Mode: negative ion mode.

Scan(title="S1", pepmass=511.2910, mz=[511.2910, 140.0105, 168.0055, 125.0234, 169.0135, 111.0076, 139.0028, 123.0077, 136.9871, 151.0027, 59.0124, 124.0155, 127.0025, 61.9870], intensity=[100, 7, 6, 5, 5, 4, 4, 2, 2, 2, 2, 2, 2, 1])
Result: Best ion formula, uncertain: C27H43O9-. The call may need more than this one scan. Collision energy 27.5.

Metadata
Species named by the depositors: Triadica sebifera
Instrument: Q Exactive
Study: Reference metabolome of Triadica sebifera, several tissues, redundant spectra removed
